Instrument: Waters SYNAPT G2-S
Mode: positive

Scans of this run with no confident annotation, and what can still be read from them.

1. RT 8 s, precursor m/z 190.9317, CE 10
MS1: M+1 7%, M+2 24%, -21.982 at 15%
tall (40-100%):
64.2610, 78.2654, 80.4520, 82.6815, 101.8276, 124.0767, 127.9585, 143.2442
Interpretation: Reads as inorganic or metal-containing ion. A better scan would help confirm this. Estimated probability 0.75.

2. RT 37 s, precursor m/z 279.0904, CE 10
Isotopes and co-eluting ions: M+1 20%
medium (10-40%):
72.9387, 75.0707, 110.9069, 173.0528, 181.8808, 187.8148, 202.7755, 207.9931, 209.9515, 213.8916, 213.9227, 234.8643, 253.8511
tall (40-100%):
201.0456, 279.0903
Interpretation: [M+H]+ of C18H15OP; best candidate, uncertain: Triphenylphosphine oxide, O=P(c1ccccc1)(c1ccccc1)c1ccccc1. Some main peaks are unassigned, so the spectrum may be mixed.

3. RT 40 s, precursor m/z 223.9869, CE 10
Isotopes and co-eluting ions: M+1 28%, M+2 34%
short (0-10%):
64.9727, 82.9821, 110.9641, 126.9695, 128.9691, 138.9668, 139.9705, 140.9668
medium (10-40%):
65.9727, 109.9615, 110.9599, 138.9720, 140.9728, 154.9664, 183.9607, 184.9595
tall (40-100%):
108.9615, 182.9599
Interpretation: Reads as inorganic or metal-containing ion. Estimated probability 0.80.

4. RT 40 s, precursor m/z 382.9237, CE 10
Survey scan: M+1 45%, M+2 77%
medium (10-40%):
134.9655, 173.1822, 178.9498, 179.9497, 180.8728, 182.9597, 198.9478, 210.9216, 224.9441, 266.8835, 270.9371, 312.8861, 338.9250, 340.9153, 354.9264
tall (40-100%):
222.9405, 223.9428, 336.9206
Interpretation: Neutral losses: C2H2O to 340.9153, CH2O2 to 336.9206.

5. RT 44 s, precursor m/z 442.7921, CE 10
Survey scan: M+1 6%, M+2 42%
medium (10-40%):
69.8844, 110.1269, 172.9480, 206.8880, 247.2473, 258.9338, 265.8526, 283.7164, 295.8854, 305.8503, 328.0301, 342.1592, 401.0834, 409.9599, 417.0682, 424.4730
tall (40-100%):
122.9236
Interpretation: Reads as inorganic or metal-containing ion. A better scan would help confirm this. Estimated probability 0.78.

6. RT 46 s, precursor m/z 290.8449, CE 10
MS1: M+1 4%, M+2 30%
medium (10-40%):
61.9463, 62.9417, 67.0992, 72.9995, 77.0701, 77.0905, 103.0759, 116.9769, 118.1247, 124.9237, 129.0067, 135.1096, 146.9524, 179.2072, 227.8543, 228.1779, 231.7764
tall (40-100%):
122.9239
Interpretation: Reads as inorganic or metal-containing ion. A better scan would help confirm this. Estimated probability 0.78.

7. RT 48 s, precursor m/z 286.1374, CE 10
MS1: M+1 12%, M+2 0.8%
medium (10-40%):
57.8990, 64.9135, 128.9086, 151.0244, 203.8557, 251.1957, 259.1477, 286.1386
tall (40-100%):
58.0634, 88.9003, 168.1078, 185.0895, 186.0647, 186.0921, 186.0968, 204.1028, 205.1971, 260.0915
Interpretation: The ion is C12H20N3O5+. Another ion of the same compound would help confirm this. Some main peaks are unassigned, so the spectrum may be mixed.

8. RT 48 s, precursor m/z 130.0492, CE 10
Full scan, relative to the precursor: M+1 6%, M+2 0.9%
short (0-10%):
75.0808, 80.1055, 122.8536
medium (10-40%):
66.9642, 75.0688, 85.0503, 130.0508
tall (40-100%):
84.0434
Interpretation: Likely formula C5H7NO3 ([M+H]+, ion C5H8NO3+). Estimated probability 0.75.
Structure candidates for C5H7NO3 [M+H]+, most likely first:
Pyroglutamic acid, O=C1CCC(C(=O)O)N1 (47%)
4-Oxoproline, O=C1CNC(C(=O)O)C1 (3%)
not listed (50%)
Peaks:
130.0508: precursor
84.0434: C4H6NO+ (loss of CH2O2)

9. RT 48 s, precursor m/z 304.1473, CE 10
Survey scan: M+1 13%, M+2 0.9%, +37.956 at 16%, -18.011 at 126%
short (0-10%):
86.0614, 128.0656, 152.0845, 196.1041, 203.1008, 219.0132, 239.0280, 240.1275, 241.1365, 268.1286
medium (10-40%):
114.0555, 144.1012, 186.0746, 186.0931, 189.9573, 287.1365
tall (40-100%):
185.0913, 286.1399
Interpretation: Likely Nicotianamine, NC(CCNC(CCN1CCC1C(=O)O)C(=O)O)C(=O)O (C12H21N3O6, [M+H]+). Likely class: Carboxylic acids and derivatives. Estimated probability 0.70.
Structure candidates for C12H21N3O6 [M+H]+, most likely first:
Nicotianamine, NC(CCNC(CCN1CCC1C(=O)O)C(=O)O)C(=O)O (70%)
not listed (30%)
Peaks:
286.1399: C12H20N3O5+ (loss of H2O)
268.1286: C12H18N3O4+ (loss of 2 H2O)
203.1008: C8H15N2O4+
186.0746: C8H12NO4+ from *C(CCN1CCC1C(=O)O)C(=O)O
185.0913: C8H13N2O3+
144.1012: C7H14NO2+
114.0555: C5H8NO2+ from *CN1CCC1C(=O)O

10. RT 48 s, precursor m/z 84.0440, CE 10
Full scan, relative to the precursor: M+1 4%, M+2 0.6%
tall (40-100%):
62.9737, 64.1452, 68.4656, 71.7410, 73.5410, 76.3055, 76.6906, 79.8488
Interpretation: Tentative composition C4H6NO+. May be an in-source fragment. Some main peaks are unassigned, so the spectrum may be mixed.

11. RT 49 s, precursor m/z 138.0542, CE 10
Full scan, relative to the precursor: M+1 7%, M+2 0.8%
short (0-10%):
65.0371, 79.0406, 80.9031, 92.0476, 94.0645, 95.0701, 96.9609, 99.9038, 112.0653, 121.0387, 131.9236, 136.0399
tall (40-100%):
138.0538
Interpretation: The ion is C7H8NO2+. A better scan would help confirm this.

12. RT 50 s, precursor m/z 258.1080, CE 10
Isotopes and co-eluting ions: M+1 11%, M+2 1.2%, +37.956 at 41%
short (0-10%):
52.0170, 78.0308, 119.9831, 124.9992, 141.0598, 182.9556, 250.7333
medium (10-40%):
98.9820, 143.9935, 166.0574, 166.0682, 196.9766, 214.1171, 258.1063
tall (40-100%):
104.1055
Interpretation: The ion is C8H21NO6P+.

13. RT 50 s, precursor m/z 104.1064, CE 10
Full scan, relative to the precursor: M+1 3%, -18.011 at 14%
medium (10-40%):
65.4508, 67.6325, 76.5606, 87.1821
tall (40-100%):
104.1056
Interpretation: Tentative composition C5H14NO+. May be an in-source fragment.

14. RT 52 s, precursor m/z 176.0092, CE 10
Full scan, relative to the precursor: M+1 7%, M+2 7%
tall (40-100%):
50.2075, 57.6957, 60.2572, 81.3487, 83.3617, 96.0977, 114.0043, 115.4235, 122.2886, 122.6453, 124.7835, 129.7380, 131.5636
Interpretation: The ion is C7H7KNO2+. Another ion of the same compound would help confirm this. Some main peaks are unassigned, so the spectrum may be mixed.

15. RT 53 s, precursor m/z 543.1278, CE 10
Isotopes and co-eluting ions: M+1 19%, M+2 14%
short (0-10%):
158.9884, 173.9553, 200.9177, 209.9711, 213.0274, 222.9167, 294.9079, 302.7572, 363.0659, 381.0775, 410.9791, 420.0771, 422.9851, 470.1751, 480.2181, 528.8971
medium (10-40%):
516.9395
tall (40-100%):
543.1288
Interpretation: Neutral losses: C6H10O5 to 381.0775, C6H12O6 to 363.0659.

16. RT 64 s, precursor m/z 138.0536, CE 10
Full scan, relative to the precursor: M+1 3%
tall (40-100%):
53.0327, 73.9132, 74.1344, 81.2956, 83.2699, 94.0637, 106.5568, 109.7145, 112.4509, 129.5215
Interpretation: The ion is C7H8NO2+. A better scan would help confirm this. Some main peaks are unassigned, so the spectrum may be mixed.

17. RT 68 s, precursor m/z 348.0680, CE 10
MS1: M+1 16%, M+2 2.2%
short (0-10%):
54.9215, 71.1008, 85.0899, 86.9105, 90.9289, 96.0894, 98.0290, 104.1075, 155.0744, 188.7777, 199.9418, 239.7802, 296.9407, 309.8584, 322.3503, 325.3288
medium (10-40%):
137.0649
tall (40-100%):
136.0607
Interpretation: Tentative composition C10H15N5O7P+. Estimated probability 0.69.

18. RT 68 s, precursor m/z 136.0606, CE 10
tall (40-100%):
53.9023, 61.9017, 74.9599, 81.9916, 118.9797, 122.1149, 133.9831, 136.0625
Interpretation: Tentative composition C5H6N5+. May be an in-source fragment. Some main peaks are unassigned, so the spectrum may be mixed.

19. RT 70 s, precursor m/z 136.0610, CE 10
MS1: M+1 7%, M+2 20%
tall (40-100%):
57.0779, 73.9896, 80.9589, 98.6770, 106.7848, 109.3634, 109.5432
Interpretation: Tentative composition C5H6N5+. May be an in-source fragment. Some main peaks are unassigned, so the spectrum may be mixed.

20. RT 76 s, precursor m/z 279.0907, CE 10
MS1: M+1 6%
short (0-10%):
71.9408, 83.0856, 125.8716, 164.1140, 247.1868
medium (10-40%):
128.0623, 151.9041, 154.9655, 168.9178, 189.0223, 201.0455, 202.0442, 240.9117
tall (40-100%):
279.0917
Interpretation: [M+H]+ of C18H15OP; best candidate, uncertain: Triphenylphosphine oxide, O=P(c1ccccc1)(c1ccccc1)c1ccccc1.

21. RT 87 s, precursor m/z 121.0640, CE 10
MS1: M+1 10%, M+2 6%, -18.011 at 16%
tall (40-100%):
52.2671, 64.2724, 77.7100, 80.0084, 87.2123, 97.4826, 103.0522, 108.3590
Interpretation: The ion is C8H9O+. A better scan would help confirm this. Some main peaks are unassigned, so the spectrum may be mixed.

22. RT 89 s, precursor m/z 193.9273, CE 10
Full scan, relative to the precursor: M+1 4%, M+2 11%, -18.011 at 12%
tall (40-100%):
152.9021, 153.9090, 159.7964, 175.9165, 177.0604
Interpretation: Reads as inorganic or metal-containing ion. A better scan would help confirm this. Estimated probability 0.78.

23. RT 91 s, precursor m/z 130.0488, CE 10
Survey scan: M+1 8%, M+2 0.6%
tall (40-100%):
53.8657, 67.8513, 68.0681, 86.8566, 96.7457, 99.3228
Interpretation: Tentative composition C5H8NO3+. A better scan would help confirm this. Some main peaks are unassigned, so the spectrum may be mixed.

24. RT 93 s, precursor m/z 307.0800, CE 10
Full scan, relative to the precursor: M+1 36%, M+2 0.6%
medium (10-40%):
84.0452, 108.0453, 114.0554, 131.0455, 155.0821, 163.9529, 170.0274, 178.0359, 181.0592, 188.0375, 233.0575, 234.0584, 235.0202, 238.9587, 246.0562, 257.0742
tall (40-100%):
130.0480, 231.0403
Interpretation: Reads as multiply charged ion. Another ion of the same compound would help confirm this. Estimated probability 0.90.

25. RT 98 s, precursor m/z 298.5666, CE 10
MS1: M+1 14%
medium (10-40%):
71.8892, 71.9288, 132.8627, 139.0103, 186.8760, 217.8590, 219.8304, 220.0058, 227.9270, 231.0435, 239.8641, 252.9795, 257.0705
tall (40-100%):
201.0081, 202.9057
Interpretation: Reads as multiply charged ion. Another ion of the same compound would help confirm this. Estimated probability 0.90.
